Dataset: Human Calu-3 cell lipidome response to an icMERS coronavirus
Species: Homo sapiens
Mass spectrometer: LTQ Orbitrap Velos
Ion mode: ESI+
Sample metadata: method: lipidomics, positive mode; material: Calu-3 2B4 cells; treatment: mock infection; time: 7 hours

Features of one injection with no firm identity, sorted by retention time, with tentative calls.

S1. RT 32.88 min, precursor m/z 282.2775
strong (>30%): 247.2415 [C18H31+ (loss of H2O + NH3)] 265.2522 [C18H33O+ (loss of NH3)] 282.2784 [C18H36NO+ precursor]
medium (5-30%): 95.0851 [C7H11+ (loss of C11H25NO)] 97.1007 [C7H13+ (loss of C11H23NO)] 100.0753 [C5H10NO+ (loss of C13H26)] 109.1008 [C8H13+ (loss of C10H23NO)] 111.1165 [C8H15+ (loss of C10H21NO)] 114.0910 [C6H12NO+ (loss of C12H24)] 121.1009 [C9H13+ (loss of C9H23NO)] 128.1068 [C7H14NO+ (loss of C11H22)] 135.1166 [C10H15+ (loss of C8H21NO)] 142.1224 [C8H16NO+ (loss of C10H20)] 149.1323 [C11H17+ (loss of C7H19NO)] 163.1479
weak (<5%): 97.0643 [C6H9O+ (loss of C12H27N)] 107.0852 [C8H11+ (loss of C10H25NO)] 111.0802 [C7H11O+ (loss of C11H25N)] 123.1166 [C9H15+ (loss of C9H21NO)] 125.0958 [C8H13O+ (loss of C10H23N)] 125.1322 [C9H17+ (loss of C9H19NO)] 137.1323 [C10H17+ (loss of C8H19NO)] 139.1116 [C9H15O+ (loss of C9H21N)] 151.1480 [C11H19+ (loss of C7H17NO)] 153.1272 [C10H17O+ (loss of C8H19N)] 156.1381 [C9H18NO+ (loss of C9H18)] 165.1637 [C12H21+ (loss of C6H15NO)] 167.1428 [C11H19O+ (loss of C7H17N)] 170.1536 [C10H20NO+ (loss of C8H16)] 177.1635 184.1691 [C11H22NO+ (loss of C7H14)] 191.1792 195.1738 [C13H23O+ (loss of C5H13N)] 198.1850 [C12H24NO+ (loss of C6H12)] 212.2006 [C13H26NO+ (loss of C5H10)] 226.2162 [C14H28NO+ (loss of C4H8)]
Call: A weak lead: FA 18:1 amide, C18H35NO, [M+H]+. Estimated probability 0.61.

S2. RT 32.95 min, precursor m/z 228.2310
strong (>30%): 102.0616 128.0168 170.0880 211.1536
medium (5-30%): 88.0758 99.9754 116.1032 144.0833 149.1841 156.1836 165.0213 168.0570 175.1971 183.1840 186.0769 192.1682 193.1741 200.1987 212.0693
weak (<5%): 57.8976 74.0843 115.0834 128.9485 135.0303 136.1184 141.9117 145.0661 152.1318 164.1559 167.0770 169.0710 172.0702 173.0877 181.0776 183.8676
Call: Ion formula probably C14H30NO+. A better scan would help confirm this. Much of the strong signal is not assigned to this ion.

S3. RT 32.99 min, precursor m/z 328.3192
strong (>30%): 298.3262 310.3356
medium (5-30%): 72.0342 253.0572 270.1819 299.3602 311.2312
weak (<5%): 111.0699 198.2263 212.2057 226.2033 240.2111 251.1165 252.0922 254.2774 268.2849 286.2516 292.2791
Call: Ion formula probably C20H42NO2+. Much of the strong signal is not assigned to this ion.

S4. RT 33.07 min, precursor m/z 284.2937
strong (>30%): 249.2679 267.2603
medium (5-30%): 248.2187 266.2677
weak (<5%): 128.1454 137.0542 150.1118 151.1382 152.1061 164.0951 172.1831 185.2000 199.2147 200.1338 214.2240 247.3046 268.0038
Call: Ion formula probably C18H38NO+. A better scan would help confirm this. Much of the strong signal is not assigned to this ion.

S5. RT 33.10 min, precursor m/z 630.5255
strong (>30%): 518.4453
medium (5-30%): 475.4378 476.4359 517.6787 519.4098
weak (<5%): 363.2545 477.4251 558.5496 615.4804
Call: Likely inorganic or metal-containing ion. A better scan would help confirm this. Estimated probability 0.78.

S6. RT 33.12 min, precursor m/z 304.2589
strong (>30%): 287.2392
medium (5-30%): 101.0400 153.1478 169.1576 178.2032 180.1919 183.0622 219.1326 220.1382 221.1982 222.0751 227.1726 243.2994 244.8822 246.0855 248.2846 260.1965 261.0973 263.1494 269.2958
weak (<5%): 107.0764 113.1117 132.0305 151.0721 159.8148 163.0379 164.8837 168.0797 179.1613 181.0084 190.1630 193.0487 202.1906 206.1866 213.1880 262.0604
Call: Ion formula C18H35NNaO+; adduct and structure open. Another ion of the same compound would help confirm this. Much of the strong signal is not assigned to this ion.

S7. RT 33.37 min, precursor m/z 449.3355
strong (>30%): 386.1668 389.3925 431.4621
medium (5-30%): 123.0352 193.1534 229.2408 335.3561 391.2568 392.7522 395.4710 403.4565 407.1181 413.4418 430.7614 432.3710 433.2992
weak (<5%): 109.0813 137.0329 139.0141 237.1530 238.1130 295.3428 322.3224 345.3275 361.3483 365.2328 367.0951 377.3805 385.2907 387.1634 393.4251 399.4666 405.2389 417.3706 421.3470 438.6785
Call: Ion formula probably C26H45N2O4+. A better scan would help confirm this. Much of the strong signal is not assigned to this ion.

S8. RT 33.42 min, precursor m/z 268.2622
strong (>30%): 268.2626 [C17H34NO+ precursor]
medium (5-30%): 233.2256 [C17H29+ (loss of H2O + NH3)] 251.2361 [C17H31O+ (loss of NH3)]
weak (<5%): 95.0850 [C7H11+ (loss of C10H23NO)] 97.0643 [C6H9O+ (loss of C11H25N)] 97.1005 [C7H13+ (loss of C10H21NO)] 100.0753 [C5H10NO+ (loss of C12H24)] 107.0851 [C8H11+ (loss of C9H23NO)] 109.1007 [C8H13+ (loss of C9H21NO)] 111.0799 [C7H11O+ (loss of C10H23N)] 111.1162 [C8H15+ (loss of C9H19NO)] 114.0908 [C6H12NO+ (loss of C11H22)] 121.1008 [C9H13+ (loss of C8H21NO)] 123.1163 [C9H15+ (loss of C8H19NO)] 125.0955 [C8H13O+ (loss of C9H21N)] 128.1066 [C7H14NO+ (loss of C10H20)] 128.9531 135.1165 [C10H15+ (loss of C7H19NO)] 137.1322 [C10H17+ (loss of C7H17NO)] 139.1111 [C9H15O+ (loss of C8H19N)] 142.1223 [C8H16NO+ (loss of C9H18)] 149.1321 151.1480 [C11H19+ (loss of C6H15NO)] 153.1267 [C10H17O+ (loss of C7H17N)] 156.1380 [C9H18NO+ (loss of C8H16)] 163.1479 167.1424 [C11H19O+ (loss of C6H15N)] 170.1535 [C10H20NO+ (loss of C7H14)] 177.1630 181.1577 [C12H21O+ (loss of C5H13N)] 184.1694 [C11H22NO+ (loss of C6H12)] 195.1737 [C13H23O+ (loss of C4H11N)] 198.1850 [C12H24NO+ (loss of C5H10)] 212.2004 [C13H26NO+ (loss of C4H8)] 227.9248 237.9204
Call: A weak lead: FA 17:1 amide, C17H33NO, [M+H]+. Estimated probability 0.66.

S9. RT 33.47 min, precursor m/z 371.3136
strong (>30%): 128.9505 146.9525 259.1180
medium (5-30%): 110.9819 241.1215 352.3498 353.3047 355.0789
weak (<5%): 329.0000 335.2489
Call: Ion formula C22H43O4+; adduct and structure open. A better scan would help confirm this. Much of the strong signal is not assigned to this ion.

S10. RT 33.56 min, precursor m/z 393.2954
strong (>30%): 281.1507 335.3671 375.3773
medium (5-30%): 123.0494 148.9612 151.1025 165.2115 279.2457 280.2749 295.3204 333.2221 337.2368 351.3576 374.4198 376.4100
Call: Ion formula probably C22H42NaO4+. Another ion of the same compound would help confirm this.

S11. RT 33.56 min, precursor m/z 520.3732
strong (>30%): 348.3613 [C24H46N+ (loss of C3H9O6P)] 366.3717 [C24H48NO+ (loss of C3H7O5P)] 502.3641 [C27H53NO5P+ (loss of H2O)] 520.3729 [C27H55NO6P+ precursor]
medium (5-30%): 155.0101 [C3H8O5P+] 446.3381 [C24H49NO4P+ (loss of C3H6O2)]
Call: Likely the lipid LPC O-19:2 (C27H54NO6P, [M+H]+). Estimated probability 0.81.

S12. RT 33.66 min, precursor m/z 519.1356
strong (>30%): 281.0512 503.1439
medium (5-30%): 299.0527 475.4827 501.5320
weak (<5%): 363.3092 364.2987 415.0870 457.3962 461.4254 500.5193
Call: Likely siloxane background ion. Estimated probability 0.95.

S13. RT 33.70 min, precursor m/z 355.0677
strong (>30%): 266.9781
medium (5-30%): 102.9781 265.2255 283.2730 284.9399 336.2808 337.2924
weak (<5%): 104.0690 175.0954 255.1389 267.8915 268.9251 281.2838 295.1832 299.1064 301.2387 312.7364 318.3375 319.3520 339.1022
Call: Likely siloxane background ion. A better scan would help confirm this. Estimated probability 0.93.

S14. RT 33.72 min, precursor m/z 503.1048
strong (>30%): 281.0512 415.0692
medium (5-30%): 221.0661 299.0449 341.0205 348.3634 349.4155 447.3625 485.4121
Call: Likely siloxane background ion. A better scan would help confirm this. Estimated probability 0.93.

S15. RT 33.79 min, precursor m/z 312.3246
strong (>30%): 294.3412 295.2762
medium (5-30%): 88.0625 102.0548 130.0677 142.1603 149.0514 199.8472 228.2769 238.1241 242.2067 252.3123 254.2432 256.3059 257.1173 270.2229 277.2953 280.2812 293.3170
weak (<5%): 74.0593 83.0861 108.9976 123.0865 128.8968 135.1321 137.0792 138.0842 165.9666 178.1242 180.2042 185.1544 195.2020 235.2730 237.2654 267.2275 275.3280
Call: Ion formula probably C20H42NO+. A better scan would help confirm this.

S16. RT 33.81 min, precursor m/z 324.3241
strong (>30%): 324.3251 [C21H42NO+ precursor]
medium (5-30%): 289.2883 [C21H37+ (loss of H2O + NH3)] 307.2989 [C21H39O+ (loss of NH3)]
weak (<5%): 95.0851 [C7H11+] 97.0643 [C6H9O+] 97.1007 [C7H13+] 100.0751 [C5H10NO+] 109.1009 [C8H13+] 111.0801 [C7H11O+] 111.1164 [C8H15+] 114.0910 [C6H12NO+] 121.1009 [C9H13+] 123.1164 [C9H15+] 125.0957 [C8H13O+ (loss of C13H29N)] 125.1321 [C9H17+ (loss of C12H25NO)] 128.1067 [C7H14NO+ (loss of C14H28)] 135.1165 [C10H15+ (loss of C11H27NO)] 137.1322 [C10H17+ (loss of C11H25NO)] 139.1115 [C9H15O+ (loss of C12H27N)] 142.1225 [C8H16NO+ (loss of C13H26)] 149.1322 [C11H17+ (loss of C10H25NO)] 153.1270 [C10H17O+ (loss of C11H25N)] 156.1382 [C9H18NO+ (loss of C12H24)] 163.1478 [C12H19+ (loss of C9H23NO)] 170.1536 [C10H20NO+ (loss of C11H22)] 177.1634 [C13H21+ (loss of C8H21NO)] 181.1582 [C12H21O+ (loss of C9H21N)] 184.1693 [C11H22NO+ (loss of C10H20)] 191.1792 198.1850 [C12H24NO+ (loss of C9H18)] 212.2004 [C13H26NO+ (loss of C8H16)] 219.2100 226.2161 [C14H28NO+ (loss of C7H14)] 240.2315 [C15H30NO+ (loss of C6H12)] 254.2474 [C16H32NO+ (loss of C5H10)] 268.2626 [C17H34NO+ (loss of C4H8)]
Call: C21H42NO+; most likely C21H41NO as [M+H]+. No structure assigned. Likely class: Fatty Acyls. Estimated probability 0.94.
